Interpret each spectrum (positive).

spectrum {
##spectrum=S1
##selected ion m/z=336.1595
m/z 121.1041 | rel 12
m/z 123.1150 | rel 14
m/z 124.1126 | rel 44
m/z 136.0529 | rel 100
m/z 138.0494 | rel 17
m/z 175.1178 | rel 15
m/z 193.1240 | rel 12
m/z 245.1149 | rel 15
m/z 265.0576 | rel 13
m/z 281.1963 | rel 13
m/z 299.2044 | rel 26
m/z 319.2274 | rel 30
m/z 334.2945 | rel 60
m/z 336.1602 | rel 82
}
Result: Small ions: 124.1126 C8H14N+. No formula scored well. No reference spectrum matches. Eluted at 6.1 min.

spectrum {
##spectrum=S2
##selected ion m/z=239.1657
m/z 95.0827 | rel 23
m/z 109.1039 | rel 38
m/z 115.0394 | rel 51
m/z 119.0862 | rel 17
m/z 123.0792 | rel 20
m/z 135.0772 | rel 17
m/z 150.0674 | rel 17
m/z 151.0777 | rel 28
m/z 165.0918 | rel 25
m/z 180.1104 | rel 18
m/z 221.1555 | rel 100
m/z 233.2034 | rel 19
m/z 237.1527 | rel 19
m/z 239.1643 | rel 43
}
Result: Losses from the precursor: H2O to 221.1555. Small ions: 119.0862 C9H11+, 115.0394 C5H7O3+. No formula scored well. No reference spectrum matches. Eluted at 3.4 min.

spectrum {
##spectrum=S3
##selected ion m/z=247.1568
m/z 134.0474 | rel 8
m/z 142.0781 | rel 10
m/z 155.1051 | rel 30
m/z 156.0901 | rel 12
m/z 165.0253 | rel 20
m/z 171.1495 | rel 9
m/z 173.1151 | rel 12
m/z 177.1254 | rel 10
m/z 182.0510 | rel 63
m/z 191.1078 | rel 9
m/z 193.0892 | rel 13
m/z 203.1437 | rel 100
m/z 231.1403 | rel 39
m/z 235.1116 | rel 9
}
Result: Tentative composition C12H23O5+. This scan alone may not settle the call. Much of the strong signal is not assigned to this ion. Eluted at 4.5 min.

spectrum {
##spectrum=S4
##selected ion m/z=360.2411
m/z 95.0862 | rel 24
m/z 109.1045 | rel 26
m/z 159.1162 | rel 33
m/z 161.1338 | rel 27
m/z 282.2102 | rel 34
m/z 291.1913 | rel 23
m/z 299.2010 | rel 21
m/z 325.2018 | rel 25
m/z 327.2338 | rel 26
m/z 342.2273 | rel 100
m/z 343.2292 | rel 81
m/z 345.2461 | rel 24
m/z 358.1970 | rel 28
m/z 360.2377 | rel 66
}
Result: Losses from the precursor: H2O + NH3 to 325.2018. Small ions: 161.1338 C12H17+, 95.0862 C7H11+. No formula scored well. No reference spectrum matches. Eluted at 4.4 min.

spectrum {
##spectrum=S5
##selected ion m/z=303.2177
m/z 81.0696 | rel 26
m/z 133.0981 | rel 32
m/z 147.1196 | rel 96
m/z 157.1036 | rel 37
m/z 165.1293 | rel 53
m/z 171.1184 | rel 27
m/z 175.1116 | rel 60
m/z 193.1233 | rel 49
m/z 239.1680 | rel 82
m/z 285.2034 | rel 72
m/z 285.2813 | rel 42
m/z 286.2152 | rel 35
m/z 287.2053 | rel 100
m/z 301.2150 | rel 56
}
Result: Tentative composition C16H31O5+. Much of the strong signal is not assigned to this ion. Eluted at 6.4 min.

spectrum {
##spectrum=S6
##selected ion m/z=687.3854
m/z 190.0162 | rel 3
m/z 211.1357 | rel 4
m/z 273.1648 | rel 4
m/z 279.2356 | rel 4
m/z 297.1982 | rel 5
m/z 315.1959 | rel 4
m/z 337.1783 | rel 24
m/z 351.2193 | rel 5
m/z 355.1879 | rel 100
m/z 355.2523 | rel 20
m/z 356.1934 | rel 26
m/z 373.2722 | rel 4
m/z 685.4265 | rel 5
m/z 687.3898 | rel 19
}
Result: Ion formula C40H56NaO8+; adduct and structure open. This scan alone may not settle the call. (p = 0.90). Eluted at 5.1 min.
Peaks:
  m/z 351.2193 C20H31O5+
  m/z 687.3898 C40H56NaO8+ precursor

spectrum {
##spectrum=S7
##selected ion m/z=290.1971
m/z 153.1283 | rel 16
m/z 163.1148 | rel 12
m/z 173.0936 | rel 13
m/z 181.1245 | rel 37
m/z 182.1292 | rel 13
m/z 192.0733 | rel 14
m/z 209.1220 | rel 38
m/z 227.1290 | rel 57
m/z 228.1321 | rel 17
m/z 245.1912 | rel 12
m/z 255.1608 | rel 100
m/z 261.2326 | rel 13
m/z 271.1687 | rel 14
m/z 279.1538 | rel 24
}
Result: Tentative composition C14H28NO5+. This scan alone may not settle the call. (p = 0.88). Eluted at 5.2 min.
Peaks:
  m/z 153.1283 C10H17O+
  m/z 181.1245 C11H17O2+
  m/z 227.1290 C12H19O4+
  m/z 255.1608 C14H23O4+

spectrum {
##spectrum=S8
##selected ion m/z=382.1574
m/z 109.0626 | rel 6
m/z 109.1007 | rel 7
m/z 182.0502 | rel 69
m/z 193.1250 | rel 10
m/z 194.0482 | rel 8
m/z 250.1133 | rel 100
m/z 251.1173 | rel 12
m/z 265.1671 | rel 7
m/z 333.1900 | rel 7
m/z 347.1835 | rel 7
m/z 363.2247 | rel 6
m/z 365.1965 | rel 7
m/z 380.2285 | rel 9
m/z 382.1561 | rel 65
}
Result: Tentative composition C16H24N5O4S+. This scan alone may not settle the call. (p = 0.71). Eluted at 4.6 min.
Ranked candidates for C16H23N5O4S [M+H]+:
  CSc1nc(NCC=C(C)C)c2ncn(C3OC(CO)C(O)C3O)c2n1, p=30%
  C=C(C)CCNc1nc(SC)nc2c1ncn2C1OC(CO)C(O)C1O, p=3%
  not listed, p=67%
Peaks:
  m/z 109.1007 C8H13+
  m/z 250.1133 C11H16N5S+
  m/z 265.1671 C13H21N4O2+
  m/z 382.1561 C16H24N5O4S+ precursor

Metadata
Organism: Mus musculus
MS platform: maXis
Health: NASH, obesity, CD8KO
Treatment: high-fat diet
Strain: C57Bl/6
Material: feces
Method: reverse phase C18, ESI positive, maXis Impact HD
Genotype: Cd8a knockout
Extract: ethanol-water (9:1)
Antibiotics: none
Time: 6 months
Data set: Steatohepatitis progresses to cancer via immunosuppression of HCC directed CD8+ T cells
